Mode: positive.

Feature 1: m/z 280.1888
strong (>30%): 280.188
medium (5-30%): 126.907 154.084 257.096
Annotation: Best ion formula, uncertain: C14H27NNaO3+. Eluted at 4.4 min.

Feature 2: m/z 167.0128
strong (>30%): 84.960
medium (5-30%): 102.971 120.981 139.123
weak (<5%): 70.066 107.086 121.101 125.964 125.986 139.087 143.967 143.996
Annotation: Likely inorganic or metal-containing ion. (p = 0.80). Eluted at 4.4 min.

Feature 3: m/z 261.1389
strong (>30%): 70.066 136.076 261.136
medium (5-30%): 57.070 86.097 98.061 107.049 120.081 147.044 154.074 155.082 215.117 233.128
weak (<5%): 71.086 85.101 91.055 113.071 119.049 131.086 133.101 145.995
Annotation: Best ion formula, uncertain: C18H17N2+. The call may need more than this one scan. Much of the strong signal is not assigned to this ion. Eluted at 5.1 min.

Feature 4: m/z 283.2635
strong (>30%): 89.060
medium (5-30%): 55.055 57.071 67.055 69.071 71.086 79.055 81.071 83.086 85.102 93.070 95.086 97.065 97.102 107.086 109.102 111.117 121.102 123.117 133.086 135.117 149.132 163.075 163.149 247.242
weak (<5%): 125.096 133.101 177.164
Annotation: Tentatively the lipid FA 18:1 (C18H34O2, [M+H]+). (p = 0.50). Eluted at 5.3 min.
Assigned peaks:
- 55.055 C4H7+
- 57.071 C4H9+
- 67.055 C5H7+
- 69.071 C5H9+
- 71.086 C5H11+
- 79.055 C6H7+
- 81.071 C6H9+
- 83.086 C6H11+
- 85.102 C6H13+ (loss of C12H22O2)
- 93.070 C7H9+ (loss of C11H26O2)
- 95.086 C7H11+ (loss of C11H24O2)
- 97.065 C6H9O+ (loss of C12H26O)
- 97.102 C7H13+ (loss of C11H22O2)
- 107.086 C8H11+ (loss of C10H24O2)
- 109.102 C8H13+ (loss of C10H22O2)
- 111.117 C8H15+ (loss of C10H20O2)
- 121.102 C9H13+ (loss of C9H22O2)
- 123.117 C9H15+ (loss of C9H20O2)
- 125.096 C8H13O+ (loss of C10H22O)
- 133.101 C10H13+ (loss of C8H22O2)
- 135.117 C10H15+ (loss of C8H20O2)
- 149.132 C11H17+ (loss of C7H18O2)
- 247.242 C18H31+ (loss of 2 H2O)

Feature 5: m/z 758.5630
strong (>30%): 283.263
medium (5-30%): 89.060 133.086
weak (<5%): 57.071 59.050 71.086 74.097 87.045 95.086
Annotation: Tentatively CCCCCCCCCCCCCCCC(=O)OCCOCCOCCOCCOCCOCCOCCOCCOCCOCCOCCO or a related isomer (C38H76O13, [M+NH4]+). (p = 0.67). Eluted at 5.6 min.
Assigned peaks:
- 57.071 C4H9+
- 89.060 C4H9O2+
- 133.086 C6H13O3+
- 283.263 C18H35O2+
Structure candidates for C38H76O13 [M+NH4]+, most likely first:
- CCCCCCCCCCCCCCCC(=O)OCCOCCOCCOCCOCCOCCOCCOCCOCCOCCOCCO: 0.67
- something else: 0.33

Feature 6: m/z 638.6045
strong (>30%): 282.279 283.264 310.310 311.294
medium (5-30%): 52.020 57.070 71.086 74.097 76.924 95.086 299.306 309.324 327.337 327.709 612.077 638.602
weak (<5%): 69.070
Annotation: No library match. No confident formula. Low-mass fragments fit 95.086 C7H11+, 74.097 C4H12N+, 71.086 C5H11+, 57.070 C4H9+. Eluted at 6.2 min.

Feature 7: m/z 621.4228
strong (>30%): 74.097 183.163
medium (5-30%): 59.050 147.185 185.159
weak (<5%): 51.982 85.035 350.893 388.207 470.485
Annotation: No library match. No confident formula. Low-mass fragments fit 74.097 C4H12N+, 59.050 C3H7O+. Eluted at 6.4 min.

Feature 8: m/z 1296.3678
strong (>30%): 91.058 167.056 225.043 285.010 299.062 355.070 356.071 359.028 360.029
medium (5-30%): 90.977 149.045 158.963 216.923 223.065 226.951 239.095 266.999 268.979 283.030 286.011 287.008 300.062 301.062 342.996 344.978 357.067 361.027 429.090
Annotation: Likely siloxane background ion. (p = 0.95). Eluted at 7.1 min.

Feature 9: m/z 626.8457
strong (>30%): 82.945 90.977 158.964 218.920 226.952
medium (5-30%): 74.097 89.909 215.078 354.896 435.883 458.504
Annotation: Likely inorganic or metal-containing ion. (p = 0.80). Eluted at 7.2 min.

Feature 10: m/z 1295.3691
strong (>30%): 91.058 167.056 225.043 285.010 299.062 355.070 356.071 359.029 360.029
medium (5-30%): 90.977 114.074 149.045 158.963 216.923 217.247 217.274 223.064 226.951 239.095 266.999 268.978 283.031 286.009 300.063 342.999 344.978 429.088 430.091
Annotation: Likely siloxane background ion. (p = 0.95). Eluted at 7.4 min.

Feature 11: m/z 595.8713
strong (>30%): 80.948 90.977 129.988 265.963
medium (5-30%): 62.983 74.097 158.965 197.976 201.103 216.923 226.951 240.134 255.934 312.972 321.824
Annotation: Likely inorganic or metal-containing ion. (p = 0.80). Eluted at 7.5 min.

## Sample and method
Organism or sample type: Bacillus subtilis
Treatment: asulam
Study: ChemProp2-Xenobiotic Metabolism
